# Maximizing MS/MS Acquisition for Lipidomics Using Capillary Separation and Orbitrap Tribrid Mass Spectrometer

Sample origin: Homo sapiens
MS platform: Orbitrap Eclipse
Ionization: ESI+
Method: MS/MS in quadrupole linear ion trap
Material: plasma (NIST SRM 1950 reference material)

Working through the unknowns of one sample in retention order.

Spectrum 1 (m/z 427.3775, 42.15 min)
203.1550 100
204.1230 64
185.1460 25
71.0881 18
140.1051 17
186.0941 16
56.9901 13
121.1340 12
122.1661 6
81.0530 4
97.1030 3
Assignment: Composition C26H51O4+; not identified further. This scan alone may not settle the call. Much of the strong signal is not assigned to this ion.

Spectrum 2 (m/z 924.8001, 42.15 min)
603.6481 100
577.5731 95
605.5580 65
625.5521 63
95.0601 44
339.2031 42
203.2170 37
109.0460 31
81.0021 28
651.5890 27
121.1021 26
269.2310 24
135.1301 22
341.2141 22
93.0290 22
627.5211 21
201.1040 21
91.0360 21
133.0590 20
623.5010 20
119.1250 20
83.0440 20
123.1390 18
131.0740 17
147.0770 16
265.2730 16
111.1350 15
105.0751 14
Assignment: Best ion formula, uncertain: C59H106NO6+.

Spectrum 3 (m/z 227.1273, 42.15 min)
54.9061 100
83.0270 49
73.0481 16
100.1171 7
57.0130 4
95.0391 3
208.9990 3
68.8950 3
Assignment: Best ion formula, uncertain: C12H19O4+. This scan alone may not settle the call. Much of the strong signal is not assigned to this ion.

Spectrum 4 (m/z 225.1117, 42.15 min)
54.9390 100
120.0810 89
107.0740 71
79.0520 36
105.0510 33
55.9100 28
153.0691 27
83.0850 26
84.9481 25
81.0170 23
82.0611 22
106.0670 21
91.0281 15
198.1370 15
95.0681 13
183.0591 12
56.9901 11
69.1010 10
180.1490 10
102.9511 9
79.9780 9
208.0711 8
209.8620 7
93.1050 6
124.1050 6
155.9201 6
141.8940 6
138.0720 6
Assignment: No formula scored well. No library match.

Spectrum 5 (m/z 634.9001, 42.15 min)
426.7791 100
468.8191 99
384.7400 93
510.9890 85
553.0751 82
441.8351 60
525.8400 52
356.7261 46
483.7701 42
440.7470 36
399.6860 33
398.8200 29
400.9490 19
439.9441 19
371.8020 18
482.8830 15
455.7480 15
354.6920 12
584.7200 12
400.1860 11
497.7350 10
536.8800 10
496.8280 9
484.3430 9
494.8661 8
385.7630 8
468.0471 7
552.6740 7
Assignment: Likely inorganic or metal-containing ion.

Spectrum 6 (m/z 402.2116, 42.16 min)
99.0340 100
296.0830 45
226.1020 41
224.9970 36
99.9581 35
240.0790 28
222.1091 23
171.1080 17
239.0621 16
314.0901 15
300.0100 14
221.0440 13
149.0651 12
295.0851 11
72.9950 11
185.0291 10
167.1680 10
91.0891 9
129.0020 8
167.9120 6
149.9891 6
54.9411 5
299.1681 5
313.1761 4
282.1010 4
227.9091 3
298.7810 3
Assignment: Likely siloxane background ion. This scan alone may not settle the call.

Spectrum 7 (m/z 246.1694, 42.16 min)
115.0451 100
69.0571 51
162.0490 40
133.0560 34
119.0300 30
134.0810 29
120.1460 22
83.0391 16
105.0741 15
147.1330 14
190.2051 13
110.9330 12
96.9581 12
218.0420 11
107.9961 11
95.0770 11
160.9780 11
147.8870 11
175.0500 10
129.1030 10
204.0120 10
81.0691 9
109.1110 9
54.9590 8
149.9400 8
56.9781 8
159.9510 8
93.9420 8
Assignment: Best ion formula, uncertain: C12H24NO4+. This scan alone may not settle the call. Much of the strong signal is not assigned to this ion.

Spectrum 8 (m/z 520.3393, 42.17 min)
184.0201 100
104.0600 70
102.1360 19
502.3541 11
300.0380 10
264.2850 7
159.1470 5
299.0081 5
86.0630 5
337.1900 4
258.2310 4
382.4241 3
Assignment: Best ion formula, uncertain: C26H51NO7P+. This scan alone may not settle the call. Much of the strong signal is not assigned to this ion.

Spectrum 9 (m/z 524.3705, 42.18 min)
184.0600 100 C8H10NO4+
104.1401 60
506.4330 10
95.0170 8
71.0900 7
85.0480 5
56.9300 5
86.0940 5
109.0791 3
Assignment: Best ion formula, uncertain: C26H55NO7P+.

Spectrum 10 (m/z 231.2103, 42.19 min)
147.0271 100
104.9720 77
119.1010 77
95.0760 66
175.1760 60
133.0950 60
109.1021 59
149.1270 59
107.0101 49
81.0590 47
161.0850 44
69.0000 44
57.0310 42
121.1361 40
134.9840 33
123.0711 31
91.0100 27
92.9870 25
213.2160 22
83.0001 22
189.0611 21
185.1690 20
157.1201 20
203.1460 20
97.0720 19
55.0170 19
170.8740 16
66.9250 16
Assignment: Mass differences fit C2H6O to 185.1690. No formula scored well. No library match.

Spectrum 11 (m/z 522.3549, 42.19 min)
184.0361 100 C4H11NO5P+
104.1380 57
504.4100 9
86.0611 5
Assignment: Best ion formula, uncertain: C26H53NO7P+. This scan alone may not settle the call.

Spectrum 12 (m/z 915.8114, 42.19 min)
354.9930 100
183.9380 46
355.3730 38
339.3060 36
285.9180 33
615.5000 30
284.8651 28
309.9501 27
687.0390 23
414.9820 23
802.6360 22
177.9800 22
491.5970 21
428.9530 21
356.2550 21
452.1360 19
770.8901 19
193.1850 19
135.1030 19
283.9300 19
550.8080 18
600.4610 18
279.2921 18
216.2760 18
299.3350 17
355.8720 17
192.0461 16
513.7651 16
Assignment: Best ion formula, uncertain: C57H107N2O6+. This ion alone may not settle the call. Much of the strong signal is not assigned to this ion.

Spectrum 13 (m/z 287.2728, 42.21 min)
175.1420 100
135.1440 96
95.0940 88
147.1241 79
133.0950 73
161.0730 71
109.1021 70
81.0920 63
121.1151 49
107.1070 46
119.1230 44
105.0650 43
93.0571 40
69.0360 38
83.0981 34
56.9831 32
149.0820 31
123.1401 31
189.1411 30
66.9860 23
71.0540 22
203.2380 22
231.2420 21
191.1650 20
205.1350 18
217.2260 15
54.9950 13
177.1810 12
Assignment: Composition C21H35+; not identified further. This scan alone may not settle the call. Much of the strong signal is not assigned to this ion.

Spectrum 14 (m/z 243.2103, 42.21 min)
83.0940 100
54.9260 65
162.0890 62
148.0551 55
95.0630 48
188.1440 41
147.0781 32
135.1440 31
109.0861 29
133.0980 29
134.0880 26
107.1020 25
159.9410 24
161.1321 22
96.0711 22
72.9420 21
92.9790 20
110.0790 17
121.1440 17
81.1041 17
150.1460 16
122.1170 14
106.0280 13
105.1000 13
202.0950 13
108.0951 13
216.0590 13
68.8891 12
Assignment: Best ion formula, uncertain: C18H27+. This scan alone may not settle the call. Much of the strong signal is not assigned to this ion.

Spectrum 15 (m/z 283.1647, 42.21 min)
142.0011 100 C4H2N2O4+•
88.0611 43
54.8931 14
57.0011 5
69.0251 3
Assignment: Best ion formula, uncertain: C14H23N2O4+. This scan alone may not settle the call.
Candidates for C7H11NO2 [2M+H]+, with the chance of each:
- 1-morpholin-4-ylprop-2-en-1-one, C=CC(=O)N1CCOCC1 0.24
- none of these 0.76

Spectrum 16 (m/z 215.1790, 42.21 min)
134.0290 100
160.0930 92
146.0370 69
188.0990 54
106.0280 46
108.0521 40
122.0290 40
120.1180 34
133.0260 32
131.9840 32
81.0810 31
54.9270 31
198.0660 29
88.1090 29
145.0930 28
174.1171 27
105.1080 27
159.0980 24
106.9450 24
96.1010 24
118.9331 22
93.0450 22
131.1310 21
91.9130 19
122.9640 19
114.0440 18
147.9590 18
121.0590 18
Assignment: No formula scored well. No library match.

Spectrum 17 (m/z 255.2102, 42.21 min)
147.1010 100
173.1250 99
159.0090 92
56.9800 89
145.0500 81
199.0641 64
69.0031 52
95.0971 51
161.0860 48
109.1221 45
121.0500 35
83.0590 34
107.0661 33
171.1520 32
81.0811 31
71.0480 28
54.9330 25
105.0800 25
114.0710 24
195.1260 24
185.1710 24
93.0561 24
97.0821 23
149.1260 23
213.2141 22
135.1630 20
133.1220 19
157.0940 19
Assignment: No formula scored well. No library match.

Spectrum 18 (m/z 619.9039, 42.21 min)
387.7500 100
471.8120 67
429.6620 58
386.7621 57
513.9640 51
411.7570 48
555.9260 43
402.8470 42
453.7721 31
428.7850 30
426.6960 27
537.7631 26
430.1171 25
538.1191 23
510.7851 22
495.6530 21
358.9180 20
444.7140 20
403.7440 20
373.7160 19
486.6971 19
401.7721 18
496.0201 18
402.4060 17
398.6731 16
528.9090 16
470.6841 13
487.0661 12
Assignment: Likely inorganic or metal-containing ion.

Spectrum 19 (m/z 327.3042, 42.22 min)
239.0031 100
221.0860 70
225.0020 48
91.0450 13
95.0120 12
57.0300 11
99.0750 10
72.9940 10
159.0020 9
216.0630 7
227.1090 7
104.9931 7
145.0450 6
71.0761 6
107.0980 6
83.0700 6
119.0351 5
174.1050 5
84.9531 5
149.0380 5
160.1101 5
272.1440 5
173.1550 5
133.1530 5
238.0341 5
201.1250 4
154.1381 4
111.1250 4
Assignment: No formula scored well. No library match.
